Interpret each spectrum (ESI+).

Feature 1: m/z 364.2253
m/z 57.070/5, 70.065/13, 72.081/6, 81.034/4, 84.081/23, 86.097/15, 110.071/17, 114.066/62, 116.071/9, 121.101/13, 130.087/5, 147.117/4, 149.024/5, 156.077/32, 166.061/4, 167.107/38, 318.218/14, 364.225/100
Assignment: Low-mass fragments fit 147.117 C11H15+, 116.071 C5H10NO2+, 86.097 C5H12N+, 84.081 C5H10N+, 72.081 C4H10N+, 70.065 C4H8N+, 57.070 C4H9+. Possible markers: 86.097 (leucine or isoleucine immonium), 84.081 (lysine or pipecolate immonium), 70.065 (proline immonium). Formula: undetermined. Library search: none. Elutes at 0.9 min.

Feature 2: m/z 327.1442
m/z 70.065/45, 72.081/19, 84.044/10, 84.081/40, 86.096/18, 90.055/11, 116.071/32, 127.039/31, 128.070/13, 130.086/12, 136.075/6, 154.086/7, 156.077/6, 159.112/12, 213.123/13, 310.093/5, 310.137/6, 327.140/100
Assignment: Low-mass fragments fit 116.071 C5H10NO2+, 90.055 C3H8NO2+, 86.096 C5H12N+, 84.081 C5H10N+, 84.044 C4H6NO+, 72.081 C4H10N+, 70.065 C4H8N+. Possible markers: 86.096 (leucine or isoleucine immonium), 84.081 (lysine or pipecolate immonium), 84.044 (glutamate or glutamine fragment). Formula candidates: C17H19N4O3+, score 0.19. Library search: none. Elutes at 0.9 min.

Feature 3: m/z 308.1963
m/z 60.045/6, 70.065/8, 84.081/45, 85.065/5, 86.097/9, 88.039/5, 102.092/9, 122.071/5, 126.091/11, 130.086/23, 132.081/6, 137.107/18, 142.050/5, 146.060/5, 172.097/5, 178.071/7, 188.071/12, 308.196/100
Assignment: Ion formula probably C16H26N3O3+. Estimated probability 0.54. Elutes at 0.9 min.
Peaks: 60.045 C2H6NO+ | 70.065 C4H8N+ | 84.081 C5H10N+ | 85.065 C5H9O+ | 86.097 C5H12N+ | 88.039 C3H6NO2+ | 102.092 C5H12NO+ | 122.071 C6H8N3+ | 126.091 C7H12NO+ | 130.086 C6H12NO2+ | 132.081 C9H10N+ | 137.107 C8H13N2+ | 142.050 C6H8NO3+ | 146.060 C9H8NO+ | 172.097 C8H14NO3+ | 308.196 C16H26N3O3+ (precursor)

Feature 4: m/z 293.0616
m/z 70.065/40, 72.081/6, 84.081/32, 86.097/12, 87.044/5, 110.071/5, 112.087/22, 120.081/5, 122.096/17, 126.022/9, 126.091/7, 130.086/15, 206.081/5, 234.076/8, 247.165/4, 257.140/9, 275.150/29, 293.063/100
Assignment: Low-mass fragments fit 87.044 C4H7O2+, 86.097 C5H12N+, 84.081 C5H10N+, 72.081 C4H10N+, 70.065 C4H8N+. Possible markers: 86.097 (leucine or isoleucine immonium), 84.081 (lysine or pipecolate immonium), 70.065 (proline immonium). Formula: undetermined. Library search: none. Elutes at 0.9 min.

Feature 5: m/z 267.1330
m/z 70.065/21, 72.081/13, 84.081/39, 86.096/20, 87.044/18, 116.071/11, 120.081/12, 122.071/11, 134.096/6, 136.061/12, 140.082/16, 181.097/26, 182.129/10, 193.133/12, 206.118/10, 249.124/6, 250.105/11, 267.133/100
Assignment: Ion C13H19N2O4+, likely [M+H]+ of C13H18N2O4; structure open. A better scan would help confirm this. Estimated probability 0.75. Elutes at 0.9 min.
Peaks: 70.065 C4H8N+ | 72.081 C4H10N+ | 84.081 C5H10N+ | 86.096 C5H12N+ | 87.044 C4H7O2+ | 116.071 C5H10NO2+ | 120.081 C8H10N+ | 134.096 C9H12N+ | 136.061 C4H10NO4+ | 181.097 C9H13N2O2+ loss of C4H6O2 | 193.133 C11H17N2O+ loss of C2H2O3 | 206.118 C12H16NO2+ loss of CH3NO2 | 249.124 C13H17N2O3+ loss of H2O | 267.133 C13H19N2O4+ (precursor)

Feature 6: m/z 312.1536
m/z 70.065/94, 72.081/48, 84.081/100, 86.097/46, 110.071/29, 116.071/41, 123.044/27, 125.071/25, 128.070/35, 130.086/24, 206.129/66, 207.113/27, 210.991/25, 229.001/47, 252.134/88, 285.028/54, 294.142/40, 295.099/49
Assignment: Ion C12H23N3NaO5+, likely [M+Na]+ of C12H23N3O5; structure open. This ion alone may not settle the call. Estimated probability 0.85. Elutes at 0.9 min.
Peaks: 70.065 C4H8N+ | 72.081 C4H10N+ | 84.081 C5H10N+ | 86.097 C5H12N+ | 110.071 C5H8N3+ | 116.071 C5H10NO2+ | 123.044 C7H7O2+ | 125.071 C6H9N2O+ | 128.070 C6H10NO2+ | 130.086 C6H12NO2+ | 206.129 C11H16N3O+ | 207.113 C11H15N2O2+ | 252.134 C12H18N3O3+ loss of H5NaO2 | 294.142 C12H21N3NaO4+ loss of H2O

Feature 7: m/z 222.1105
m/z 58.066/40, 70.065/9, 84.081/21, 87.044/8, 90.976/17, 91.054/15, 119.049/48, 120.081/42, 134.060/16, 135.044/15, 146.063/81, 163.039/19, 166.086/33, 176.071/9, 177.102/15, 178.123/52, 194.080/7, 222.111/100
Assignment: The ion is C12H16NO3+. Estimated probability 1.00. Elutes at 0.9 min.
Peaks: 58.066 C3H8N+ | 70.065 C4H8N+ | 84.081 C5H10N+ | 87.044 C4H7O2+ | 91.054 C7H7+ | 119.049 C8H7O+ | 120.081 C8H10N+ | 134.060 C8H8NO+ loss of C4H8O2 | 135.044 C8H7O2+ loss of C4H9NO | 163.039 C9H7O3+ loss of C3H9N | 166.086 C9H12NO2+ loss of C3H4O | 176.071 C10H10NO2+ loss of C2H6O | 178.123 C11H16NO+ loss of CO2 | 194.080 C10H12NO3+ loss of C2H4 | 222.111 C12H16NO3+ (precursor)

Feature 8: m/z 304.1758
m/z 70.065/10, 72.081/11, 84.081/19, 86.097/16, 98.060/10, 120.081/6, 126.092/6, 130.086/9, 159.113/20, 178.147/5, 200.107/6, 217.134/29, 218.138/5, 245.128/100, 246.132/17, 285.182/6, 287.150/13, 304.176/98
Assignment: [M+H]+ of C15H21N5O2; probably N=C(N)NCCCC1NC(=O)C(Cc2ccccc2)NC1=O or a near isomer. Estimated probability 0.73. Elutes at 1.0 min.
Possible structures for C15H21N5O2 [M+H]+ (probability): N=C(N)NCCCC1NC(=O)C(Cc2ccccc2)NC1=O, p=0.73 | none of these, p=0.27
Peaks: 70.065 C4H8N+ | 72.081 C4H10N+ | 84.081 C5H10N+ | 86.097 C5H12N+ | 98.060 C5H8NO+ | 120.081 C8H10N+ | 126.092 C7H12NO+ | 130.086 C6H12NO2+ | 159.113 C7H15N2O2+ | 200.107 C13H14NO+ | 217.134 C13H17N2O+ loss of C2H5N3O | 245.128 C14H17N2O2+ loss of CH5N3 | 287.150 C15H19N4O2+ loss of NH3 | 304.176 C15H22N5O2+ (precursor)

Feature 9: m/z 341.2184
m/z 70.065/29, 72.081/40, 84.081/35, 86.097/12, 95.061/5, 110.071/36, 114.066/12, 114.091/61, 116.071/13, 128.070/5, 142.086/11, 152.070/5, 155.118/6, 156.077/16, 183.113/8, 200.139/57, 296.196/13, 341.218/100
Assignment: Ion C16H29N4O4+, likely [M+H]+ of C16H28N4O4; structure open. Estimated probability 0.81. Elutes at 1.0 min.
Peaks: 70.065 C4H8N+ | 72.081 C4H10N+ | 84.081 C5H10N+ | 86.097 C5H12N+ | 95.061 C5H7N2+ | 110.071 C5H8N3+ | 114.066 C4H8N3O+ | 114.091 C6H12NO+ | 116.071 C5H10NO2+ | 128.070 C6H10NO2+ | 142.086 C7H12NO2+ | 152.070 C8H10NO2+ | 155.118 C8H15N2O+ | 156.077 C6H10N3O2+ | 183.113 C9H15N2O2+ | 200.139 C9H18N3O2+ | 296.196 C15H26N3O3+ loss of CH3NO | 341.218 C16H29N4O4+ (precursor)

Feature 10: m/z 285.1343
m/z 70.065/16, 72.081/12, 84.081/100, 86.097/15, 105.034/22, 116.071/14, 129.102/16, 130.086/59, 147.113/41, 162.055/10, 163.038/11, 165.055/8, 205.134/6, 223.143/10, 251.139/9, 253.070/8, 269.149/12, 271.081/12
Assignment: Ion formula probably C15H17N4O2+. A better scan would help confirm this. Estimated probability 0.73. Elutes at 1.0 min.
Possible structures (probability): CYCLO(-HIS-PHE), O=C1NC(Cc2cnc[nH]2)C(=O)NC1Cc1ccccc1 as [M+H]+, p=0.34 | Phe-his, NC(Cc1ccccc1)C(=O)NC(Cc1cnc[nH]1)C(=O)O as [M+H-H2O]+, p=0.03 | none of these, p=0.63
Peaks: 70.065 C4H8N+ | 72.081 C4H10N+ | 84.081 C5H10N+ | 86.097 C5H12N+ | 105.034 C7H5O+ | 116.071 C5H10NO2+ | 130.086 C6H12NO2+ | 162.055 C9H8NO2+ | 163.038 C7H5N3O2+•

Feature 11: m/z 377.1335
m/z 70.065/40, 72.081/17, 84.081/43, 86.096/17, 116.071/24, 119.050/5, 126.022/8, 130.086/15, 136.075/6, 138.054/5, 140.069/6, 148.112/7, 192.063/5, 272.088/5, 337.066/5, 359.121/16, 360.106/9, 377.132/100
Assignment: Ion formula probably C16H22N2NaO7+. This ion alone may not settle the call. Estimated probability 0.51. Elutes at 1.0 min.
Peaks: 70.065 C4H8N+ | 72.081 C4H10N+ | 84.081 C5H10N+ | 86.096 C5H12N+ | 116.071 C5H10NO2+ | 119.050 C8H7O+ | 130.086 C6H12NO2+ | 136.075 C8H10NO+ | 138.054 C7H8NO2+ | 140.069 C5H11NNaO2+ | 148.112 C10H14N+ | 192.063 C8H11NNaO3+ | 272.088 C13H15NNaO4+ | 359.121 C16H20N2NaO6+ loss of H2O | 360.106 C16H19NNaO7+ loss of NH3 | 377.132 C16H22N2NaO7+ (precursor)

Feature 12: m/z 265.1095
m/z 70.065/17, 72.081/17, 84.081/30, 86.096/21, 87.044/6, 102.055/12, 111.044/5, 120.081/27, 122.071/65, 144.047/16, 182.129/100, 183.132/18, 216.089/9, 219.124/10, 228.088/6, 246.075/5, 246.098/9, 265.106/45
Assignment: Ion formula probably C12H17N4OS+. A better scan would help confirm this. Estimated probability 0.67. Elutes at 1.0 min.
Peaks: 70.065 C4H8N+ | 72.081 C4H10N+ | 84.081 C5H10N+ | 86.096 C5H12N+ | 120.081 C8H10N+ | 122.071 C6H8N3+ | 144.047 C6H10NOS+ | 219.124 C11H15N4O+ loss of CH2S

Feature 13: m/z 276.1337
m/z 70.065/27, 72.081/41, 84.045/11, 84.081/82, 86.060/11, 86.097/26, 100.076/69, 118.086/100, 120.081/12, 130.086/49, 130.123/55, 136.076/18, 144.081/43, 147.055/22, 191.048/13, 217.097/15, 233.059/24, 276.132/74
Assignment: Ion C14H18N3O3+, likely [M+H]+ of C14H17N3O3; structure open. A better scan would help confirm this. Estimated probability 0.76. Elutes at 1.0 min.
Possible structures for C14H17N3O3 [M+H]+ (probability): tryptophylalanine, CC(NC(=O)C(N)Cc1c[nH]c2ccccc12)C(=O)O, p=0.45 | Alanyl-tryptophan, CC(N)C(=O)NC(Cc1c[nH]c2ccccc12)C(=O)O, p=0.03 | none of these, p=0.52
Peaks: 70.065 C4H8N+ | 72.081 C4H10N+ | 84.045 C4H6NO+ | 84.081 C5H10N+ | 86.060 C4H8NO+ | 86.097 C5H12N+ | 100.076 C5H10NO+ | 118.086 C5H12NO2+ | 120.081 C8H10N+ | 130.086 C6H12NO2+ | 136.076 C8H10NO+ | 144.081 C10H10N+ | 147.055 C8H7N2O+ | 217.097 C12H13N2O2+ loss of C2H5NO | 276.132 C14H18N3O3+ (precursor)

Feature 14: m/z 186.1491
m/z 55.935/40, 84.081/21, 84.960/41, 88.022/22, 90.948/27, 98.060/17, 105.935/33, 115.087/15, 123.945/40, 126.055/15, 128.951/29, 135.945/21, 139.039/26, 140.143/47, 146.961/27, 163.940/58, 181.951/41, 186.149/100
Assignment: Ion C10H20NO2+, likely [M+H]+ of C10H19NO2; structure open. Much of the strong signal is not assigned to this ion. Elutes at 1.0 min.

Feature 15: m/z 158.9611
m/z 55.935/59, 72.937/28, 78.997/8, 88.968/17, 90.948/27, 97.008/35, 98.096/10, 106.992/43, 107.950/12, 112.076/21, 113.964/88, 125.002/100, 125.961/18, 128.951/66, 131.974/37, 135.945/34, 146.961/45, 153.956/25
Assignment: Likely inorganic or metal-containing ion. Estimated probability 0.80. Elutes at 1.0 min.

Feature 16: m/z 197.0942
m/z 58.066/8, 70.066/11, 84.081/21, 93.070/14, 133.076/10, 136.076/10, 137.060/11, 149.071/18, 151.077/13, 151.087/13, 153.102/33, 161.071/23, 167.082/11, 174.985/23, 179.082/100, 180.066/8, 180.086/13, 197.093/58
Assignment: Low-mass fragments fit 133.076 C8H9N2+, 93.070 C7H9+, 70.066 C4H8N+, 58.066 C3H8N+. Formula: undetermined. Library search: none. Elutes at 1.0 min.

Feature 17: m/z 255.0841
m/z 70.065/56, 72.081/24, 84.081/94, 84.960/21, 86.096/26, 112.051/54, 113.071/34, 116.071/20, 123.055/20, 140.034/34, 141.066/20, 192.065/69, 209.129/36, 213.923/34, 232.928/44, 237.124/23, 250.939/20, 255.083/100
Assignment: Low-mass fragments fit 116.071 C5H10NO2+, 113.071 C5H9N2O+, 84.081 C5H10N+, 72.081 C4H10N+, 70.065 C4H8N+. Possible markers: 84.081 (lysine or pipecolate immonium), 70.065 (proline immonium). Formula: undetermined. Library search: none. Elutes at 1.0 min.

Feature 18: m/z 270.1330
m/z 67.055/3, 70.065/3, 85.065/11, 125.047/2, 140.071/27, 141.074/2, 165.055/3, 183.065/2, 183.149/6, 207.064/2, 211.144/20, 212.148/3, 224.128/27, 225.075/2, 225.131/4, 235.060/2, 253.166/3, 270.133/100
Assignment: Mass differences fit CH2O2 to 224.128, C8H13NO5 to 67.055. Low-mass fragments fit 70.065 C4H8N+, 67.055 C5H7+. Formula: undetermined. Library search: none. Elutes at 1.0 min.

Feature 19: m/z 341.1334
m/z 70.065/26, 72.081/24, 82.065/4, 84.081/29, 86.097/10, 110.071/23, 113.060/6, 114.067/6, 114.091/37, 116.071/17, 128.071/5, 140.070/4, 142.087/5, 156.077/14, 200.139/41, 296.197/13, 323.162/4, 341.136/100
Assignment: Formula candidates: C15H21N2O7+, score 0.62. If right, neutral C15H20N2O7, [M+H]+. Assuming C15H21N2O7+: peaks explained: 142.087 C7H12NO2+, 140.070 C7H10NO2+, 128.071 C6H10NO2+, 116.071 C5H10NO2+, 114.091 C6H12NO+, 113.060 C6H9O2+, 86.097 C5H12N+, 84.081 C5H10N+, 82.065 C5H8N+, 72.081 C4H10N+, 70.065 C4H8N+. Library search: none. Elutes at 1.0 min.

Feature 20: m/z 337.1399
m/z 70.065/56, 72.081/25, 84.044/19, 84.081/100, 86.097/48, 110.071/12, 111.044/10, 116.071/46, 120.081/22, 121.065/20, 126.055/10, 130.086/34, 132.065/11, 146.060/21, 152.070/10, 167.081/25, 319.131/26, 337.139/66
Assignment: Ion C16H21N2O6+, likely [M+H]+ of C16H20N2O6; structure open. Class: Carboxylic acids and derivatives. A better scan would help confirm this. Estimated probability 0.85. Elutes at 1.0 min.
Peaks: 70.065 C4H8N+ | 72.081 C4H10N+ | 84.044 C4H6NO+ | 84.081 C5H10N+ | 86.097 C5H12N+ | 111.044 C6H7O2+ | 116.071 C5H10NO2+ | 120.081 C8H10N+ | 121.065 C8H9O+ | 126.055 C6H8NO2+ | 130.086 C6H12NO2+ | 132.065 C5H10NO3+ | 146.060 C9H8NO+ | 152.070 C8H10NO2+ | 167.081 C8H11N2O2+ | 319.131 C16H19N2O5+ loss of H2O | 337.139 C16H21N2O6+ (precursor)

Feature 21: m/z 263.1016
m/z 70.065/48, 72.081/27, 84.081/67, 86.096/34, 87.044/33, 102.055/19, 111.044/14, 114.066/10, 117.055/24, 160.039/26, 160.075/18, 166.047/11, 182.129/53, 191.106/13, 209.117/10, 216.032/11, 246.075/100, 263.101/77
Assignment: Ion formula probably C13H15N2O4+. A better scan would help confirm this. Estimated probability 0.71. Elutes at 1.0 min.
Possible structures for C13H14N2O4 [M+H]+ (probability): 2-(1H-indol-3-ylmethylamino)butanedioic acid, O=C(O)CC(NCc1c[nH]c2ccccc12)C(=O)O, p=0.09 | O=C(O)CC1NC(=O)C(Cc2ccccc2)NC1=O, p=0.05 | O=C(O)CC(=O)NCCc1c[nH]c2ccc(O)cc12 (in silico), p=0.03 | none of these, p=0.83
Peaks: 70.065 C4H8N+ | 72.081 C4H10N+ | 84.081 C5H10N+ | 87.044 C4H7O2+ | 102.055 C4H8NO2+ | 111.044 C6H7O2+ | 117.055 C5H9O3+ | 160.039 C9H6NO2+ | 191.106 C12H15O2+ loss of CN2O2 | 246.075 C13H12NO4+ loss of NH3 | 263.101 C13H15N2O4+ (precursor)

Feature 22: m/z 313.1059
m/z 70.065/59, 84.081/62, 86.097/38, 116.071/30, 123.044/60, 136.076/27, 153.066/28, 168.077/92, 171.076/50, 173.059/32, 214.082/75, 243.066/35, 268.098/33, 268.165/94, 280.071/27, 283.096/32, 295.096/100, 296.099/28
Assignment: Mass differences fit H2O to 295.096, CH2O to 283.096. Low-mass fragments fit 136.076 C8H10NO+, 116.071 C5H10NO2+, 86.097 C5H12N+, 84.081 C5H10N+, 70.065 C4H8N+. Possible markers: 136.076 (tyrosine immonium), 86.097 (leucine or isoleucine immonium), 84.081 (lysine or pipecolate immonium). Formula: undetermined. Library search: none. Elutes at 1.0 min.

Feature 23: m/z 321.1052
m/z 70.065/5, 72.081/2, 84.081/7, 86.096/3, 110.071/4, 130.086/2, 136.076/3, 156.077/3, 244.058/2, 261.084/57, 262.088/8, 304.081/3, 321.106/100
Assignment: Ion formula probably C13H18N2NaO6+. This ion alone may not settle the call. Estimated probability 0.70. Elutes at 1.0 min.
Peaks: 70.065 C4H8N+ | 84.081 C5H10N+ | 86.096 C5H12N+ | 136.076 C8H10NO+ | 261.084 C11H14N2NaO4+ loss of C2H4O2 | 304.081 C13H15NNaO6+ loss of NH3 | 321.106 C13H18N2NaO6+ (precursor)

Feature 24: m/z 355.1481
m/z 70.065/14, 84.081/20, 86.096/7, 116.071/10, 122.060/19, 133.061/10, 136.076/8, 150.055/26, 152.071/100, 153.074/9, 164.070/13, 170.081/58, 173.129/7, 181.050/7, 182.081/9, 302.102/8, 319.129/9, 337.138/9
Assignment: Ion C16H23N2O7+, likely [M+H]+ of C16H22N2O7; structure open. Estimated probability 0.81. Elutes at 1.0 min.
Peaks: 70.065 C4H8N+ | 84.081 C5H10N+ | 86.096 C5H12N+ | 116.071 C5H10NO2+ | 122.060 C7H8NO+ | 133.061 C4H9N2O3+ | 136.076 C8H10NO+ | 150.055 C8H8NO2+ | 152.071 C8H10NO2+ | 164.070 C9H10NO2+ | 170.081 C8H12NO3+ | 173.129 C8H17N2O2+ | 181.050 C9H9O4+ | 182.081 C9H12NO3+ | 302.102 C16H16NO5+ loss of 2 H2O + NH3 | 319.129 C16H19N2O5+ loss of 2 H2O | 337.138 C16H21N2O6+ loss of H2O

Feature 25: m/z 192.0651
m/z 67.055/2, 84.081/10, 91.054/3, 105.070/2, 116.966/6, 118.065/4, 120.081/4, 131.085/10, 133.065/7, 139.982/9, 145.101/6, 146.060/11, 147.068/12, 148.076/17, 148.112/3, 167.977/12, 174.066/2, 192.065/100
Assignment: Ion C10H10NO3+, likely [M+H]+ of C10H9NO3; structure open. Estimated probability 0.85. Elutes at 1.0 min.
Peaks: 67.055 C5H7+ | 91.054 C7H7+ | 105.070 C8H9+ loss of C2HNO3 | 118.065 C8H8N+ loss of C2H2O3 | 120.081 C8H10N+ loss of C2O3 | 133.065 C9H9O+ loss of CHNO2 | 146.060 C9H8NO+ loss of CH2O2 | 147.068 C9H9NO+• | 148.076 C9H10NO+ loss of CO2 | 192.065 C10H10NO3+ (precursor)

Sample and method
Organism or sample type: Mus musculus
Acquired on: Q Exactive
Study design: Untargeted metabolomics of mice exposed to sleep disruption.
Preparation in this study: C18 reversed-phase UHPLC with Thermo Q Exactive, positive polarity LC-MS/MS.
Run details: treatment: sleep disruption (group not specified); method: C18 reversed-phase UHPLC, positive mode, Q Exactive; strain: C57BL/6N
Study: ONR MouseStudy
